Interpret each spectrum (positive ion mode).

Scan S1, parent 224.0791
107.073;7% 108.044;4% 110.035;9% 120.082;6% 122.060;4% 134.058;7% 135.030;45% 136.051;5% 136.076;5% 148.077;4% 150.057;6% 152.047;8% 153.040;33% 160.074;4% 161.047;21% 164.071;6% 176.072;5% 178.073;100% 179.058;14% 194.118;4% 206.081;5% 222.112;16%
Ion C8H10N5O3+, likely [M+H]+ of C8H9N5O3; structure open. Observed at 25 s.
Peaks: 108.044: C6H6NO+; 110.035: C4H4N3O+; 135.030: C5H3N4O+; 136.051: C6H6N3O+; 153.040: C5H5N4O2+; 161.047: C7H5N4O+; 178.073: C7H8N5O+

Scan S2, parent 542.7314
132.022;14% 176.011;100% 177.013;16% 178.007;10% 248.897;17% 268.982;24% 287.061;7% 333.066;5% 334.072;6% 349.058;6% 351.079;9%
Reads as inorganic or metal-containing ion. A better scan would help confirm this. Observed at 15 s.

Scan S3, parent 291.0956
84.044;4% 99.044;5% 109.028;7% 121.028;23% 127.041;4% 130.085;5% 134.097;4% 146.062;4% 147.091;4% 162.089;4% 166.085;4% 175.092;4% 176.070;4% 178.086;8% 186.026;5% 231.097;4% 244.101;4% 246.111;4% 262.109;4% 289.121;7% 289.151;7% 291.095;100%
Tentative composition C12H16N2NaO5+. This ion alone may not settle the call. Observed at 29 s.
Peaks: 84.044: C4H6NO+; 99.044: C5H7O2+; 109.028: C6H5O2+; 121.028: C7H5O2+; 130.085: C6H12NO2+; 134.097: C9H12N+; 147.091: C9H11N2+; 162.089: C8H13NNaO+; 178.086: C10H12NO2+; 186.026: C6H6N2O5+•; 231.097: C9H15N2O5+; 291.095: precursor

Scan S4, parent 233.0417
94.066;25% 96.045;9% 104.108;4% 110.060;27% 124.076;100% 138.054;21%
Tentative composition C10H10NaO5+. This ion alone may not settle the call. Much of the strong signal is not assigned to this ion. Observed at 16 s.

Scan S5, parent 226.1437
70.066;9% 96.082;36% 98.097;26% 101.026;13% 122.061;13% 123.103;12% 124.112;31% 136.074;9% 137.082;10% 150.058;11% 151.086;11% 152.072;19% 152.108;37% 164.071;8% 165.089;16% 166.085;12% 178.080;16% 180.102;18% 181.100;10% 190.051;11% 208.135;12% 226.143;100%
Composition C12H20NO3+; not identified further. A better scan would help confirm this. Observed at 28 s.

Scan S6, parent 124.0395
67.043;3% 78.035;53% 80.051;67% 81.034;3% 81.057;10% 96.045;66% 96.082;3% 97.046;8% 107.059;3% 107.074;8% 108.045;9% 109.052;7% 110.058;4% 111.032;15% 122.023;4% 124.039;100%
Composition C6H6NO2+; not identified further. A better scan would help confirm this. Observed at 19 s.

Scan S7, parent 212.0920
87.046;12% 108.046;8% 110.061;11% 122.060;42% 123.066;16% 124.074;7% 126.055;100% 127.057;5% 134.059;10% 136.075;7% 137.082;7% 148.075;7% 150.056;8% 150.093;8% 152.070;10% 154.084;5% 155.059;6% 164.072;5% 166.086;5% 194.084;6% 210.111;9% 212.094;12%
Ion C10H14NO4+, likely [M+H]+ of C10H13NO4; structure open. A better scan would help confirm this. Observed at 30 s.
Peaks: 110.061: C6H8NO+; 122.060: C7H8NO+; 126.055: C6H8NO2+; 136.075: C8H10NO+; 148.075: C9H10NO+; 150.056: C8H8NO2+; 152.070: C8H10NO2+; 166.086: C9H12NO2+; 212.094: precursor

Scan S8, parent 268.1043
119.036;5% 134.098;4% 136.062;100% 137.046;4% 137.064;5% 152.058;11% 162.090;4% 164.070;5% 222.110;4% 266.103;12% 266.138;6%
[M+H]+ of C10H13N5O4; a weak lead is Adenosine, Nc1ncnc2c1ncn2C1OC(CO)C(O)C1O or something close to it. Observed at 22 s.
Ranked candidates for C10H13N5O4 [M+H]+: Adenosine, Nc1ncnc2c1ncn2C1OC(CO)C(O)C1O, p=0.28; 2-(hydroxymethyl)-5-(2-imino-1H-purin-9-yl)oxolane-3,4-diol, N=c1nc2c(c[nH]1)ncn2C1OC(CO)C(O)C1O, p=0.06; 2-(6-aminopurin-9-yl)-4-(hydroxymethyl)oxolane-3,4-diol, Nc1ncnc2c1ncn2C1OCC(O)(CO)C1O, p=0.03; not listed, p=0.63
Peaks: 119.036: C5H3N4+; 136.062: C5H6N5+; 137.046: C5H5N4O+; 152.058: C7H8N2O2+•

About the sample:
Source given for the study: food metagenome
MS platform: maXis
Extract: ethanol
Method: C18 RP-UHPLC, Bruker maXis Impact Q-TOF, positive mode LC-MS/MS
Material: food and beverage
Project: Global Foodomics dataset 3500
Tags: food
Accession: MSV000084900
